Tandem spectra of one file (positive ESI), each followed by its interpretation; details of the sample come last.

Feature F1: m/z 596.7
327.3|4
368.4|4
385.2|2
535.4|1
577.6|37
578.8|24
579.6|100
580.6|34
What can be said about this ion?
Reads as inorganic or metal-containing ion. Retention time: 941 s.

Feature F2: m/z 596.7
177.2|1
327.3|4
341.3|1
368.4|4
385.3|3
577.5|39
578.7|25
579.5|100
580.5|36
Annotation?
Reads as inorganic or metal-containing ion. Retention time: 945 s.

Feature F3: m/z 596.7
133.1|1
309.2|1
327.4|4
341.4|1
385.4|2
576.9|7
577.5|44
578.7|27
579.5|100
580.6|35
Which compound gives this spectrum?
Reads as inorganic or metal-containing ion. Retention time: 955 s.

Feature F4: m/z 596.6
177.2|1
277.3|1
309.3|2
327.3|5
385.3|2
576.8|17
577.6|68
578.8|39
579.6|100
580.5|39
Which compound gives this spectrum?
Reads as inorganic or metal-containing ion. Retention time: 970 s.

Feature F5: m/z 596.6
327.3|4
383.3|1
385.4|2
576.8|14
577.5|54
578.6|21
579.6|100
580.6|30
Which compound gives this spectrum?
Reads as inorganic or metal-containing ion. Retention time: 972 s.

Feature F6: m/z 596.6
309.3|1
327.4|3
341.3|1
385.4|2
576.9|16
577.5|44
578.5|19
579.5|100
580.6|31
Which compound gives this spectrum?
Reads as inorganic or metal-containing ion. Retention time: 975 s.

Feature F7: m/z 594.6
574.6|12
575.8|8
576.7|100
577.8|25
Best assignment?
Reads as inorganic or metal-containing ion. Retention time: 980 s.

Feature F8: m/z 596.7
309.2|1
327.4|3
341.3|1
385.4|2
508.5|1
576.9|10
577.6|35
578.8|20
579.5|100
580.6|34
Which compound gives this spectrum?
Reads as inorganic or metal-containing ion. Retention time: 981 s.

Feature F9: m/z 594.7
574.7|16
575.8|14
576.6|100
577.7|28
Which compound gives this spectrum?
Reads as inorganic or metal-containing ion. Retention time: 983 s.

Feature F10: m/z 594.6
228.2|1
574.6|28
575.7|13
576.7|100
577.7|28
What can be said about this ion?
Reads as inorganic or metal-containing ion. Retention time: 985 s.

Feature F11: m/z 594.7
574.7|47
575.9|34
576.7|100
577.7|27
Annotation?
Reads as inorganic or metal-containing ion. Retention time: 987 s.

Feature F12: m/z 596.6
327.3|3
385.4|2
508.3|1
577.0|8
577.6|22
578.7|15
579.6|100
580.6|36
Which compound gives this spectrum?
Reads as inorganic or metal-containing ion. Retention time: 992 s.

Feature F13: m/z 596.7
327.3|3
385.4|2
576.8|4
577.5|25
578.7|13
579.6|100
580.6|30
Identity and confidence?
Reads as inorganic or metal-containing ion. Retention time: 994 s.

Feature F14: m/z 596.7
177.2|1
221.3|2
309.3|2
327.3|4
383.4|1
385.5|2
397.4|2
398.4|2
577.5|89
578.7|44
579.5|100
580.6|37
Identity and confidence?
Reads as inorganic or metal-containing ion. Retention time: 1011 s.

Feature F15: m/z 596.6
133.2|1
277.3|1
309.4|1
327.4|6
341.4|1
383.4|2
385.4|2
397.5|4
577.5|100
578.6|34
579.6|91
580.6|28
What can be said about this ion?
Reads as inorganic or metal-containing ion. Retention time: 1016 s.

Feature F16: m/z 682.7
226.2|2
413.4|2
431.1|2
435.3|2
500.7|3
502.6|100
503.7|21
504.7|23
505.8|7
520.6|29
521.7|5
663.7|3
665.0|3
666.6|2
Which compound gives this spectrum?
Reads as inorganic or metal-containing ion. Retention time: 1033 s.

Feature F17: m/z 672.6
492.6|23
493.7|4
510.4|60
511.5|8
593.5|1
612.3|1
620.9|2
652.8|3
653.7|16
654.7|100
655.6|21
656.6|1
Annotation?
Reads as inorganic or metal-containing ion. Retention time: 1065 s.

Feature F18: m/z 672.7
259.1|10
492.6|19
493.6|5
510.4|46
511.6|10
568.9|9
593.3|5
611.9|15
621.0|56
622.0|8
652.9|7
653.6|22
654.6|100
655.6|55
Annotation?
Reads as inorganic or metal-containing ion. Retention time: 1085 s.

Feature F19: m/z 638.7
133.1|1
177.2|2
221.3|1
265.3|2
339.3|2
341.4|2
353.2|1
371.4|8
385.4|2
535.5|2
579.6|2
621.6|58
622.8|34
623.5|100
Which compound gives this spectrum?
Reads as inorganic or metal-containing ion. Retention time: 1177 s.

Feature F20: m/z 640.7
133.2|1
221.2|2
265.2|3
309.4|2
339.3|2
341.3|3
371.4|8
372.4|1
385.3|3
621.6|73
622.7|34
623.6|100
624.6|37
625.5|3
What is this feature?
Reads as inorganic or metal-containing ion. Retention time: 1179 s.

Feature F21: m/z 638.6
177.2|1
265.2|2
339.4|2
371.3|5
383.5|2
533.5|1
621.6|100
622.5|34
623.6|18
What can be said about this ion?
Reads as inorganic or metal-containing ion. Retention time: 1180 s.

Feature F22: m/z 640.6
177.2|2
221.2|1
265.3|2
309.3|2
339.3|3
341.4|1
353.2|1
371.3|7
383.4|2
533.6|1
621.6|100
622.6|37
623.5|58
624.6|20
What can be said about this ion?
Reads as inorganic or metal-containing ion. Retention time: 1190 s.

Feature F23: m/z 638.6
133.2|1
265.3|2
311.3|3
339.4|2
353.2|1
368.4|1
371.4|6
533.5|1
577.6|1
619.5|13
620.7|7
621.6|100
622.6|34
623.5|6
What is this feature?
Reads as inorganic or metal-containing ion. Retention time: 1192 s.

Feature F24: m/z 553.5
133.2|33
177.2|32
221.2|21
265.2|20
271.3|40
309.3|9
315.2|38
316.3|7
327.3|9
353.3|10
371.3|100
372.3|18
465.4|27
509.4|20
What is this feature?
Best ion formula, uncertain: C38H65O2+. Retention time: 1221 s.

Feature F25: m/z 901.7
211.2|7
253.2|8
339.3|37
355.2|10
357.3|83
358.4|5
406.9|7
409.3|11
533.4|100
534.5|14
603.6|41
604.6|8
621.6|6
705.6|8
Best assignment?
Best ion formula, uncertain: C59H97O6+. Retention time: 1250 s.

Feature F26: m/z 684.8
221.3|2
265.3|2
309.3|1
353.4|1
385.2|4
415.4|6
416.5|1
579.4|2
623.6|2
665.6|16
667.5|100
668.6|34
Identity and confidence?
Reads as inorganic or metal-containing ion. Retention time: 1263 s.

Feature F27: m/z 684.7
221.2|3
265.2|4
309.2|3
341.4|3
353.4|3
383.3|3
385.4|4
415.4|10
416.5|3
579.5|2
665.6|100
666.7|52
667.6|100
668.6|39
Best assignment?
Reads as inorganic or metal-containing ion. Retention time: 1267 s.

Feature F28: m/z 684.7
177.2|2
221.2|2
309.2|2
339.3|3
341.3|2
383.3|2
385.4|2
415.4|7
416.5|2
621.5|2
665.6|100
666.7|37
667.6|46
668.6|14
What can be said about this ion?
Reads as inorganic or metal-containing ion. Retention time: 1270 s.

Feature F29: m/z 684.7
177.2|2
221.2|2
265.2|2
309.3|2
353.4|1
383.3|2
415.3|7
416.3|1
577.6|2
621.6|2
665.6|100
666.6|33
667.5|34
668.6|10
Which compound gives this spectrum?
Reads as inorganic or metal-containing ion. Retention time: 1283 s.

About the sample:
Organism or sample type: Natrarchaeobius haloalkaliphilus
Instrument: LTQ XL
Setting: hypersaline lake isolate
Material: archaeal biomass lipid extract
Dataset: Lipidome of archaea From Hypersaline Lakes2
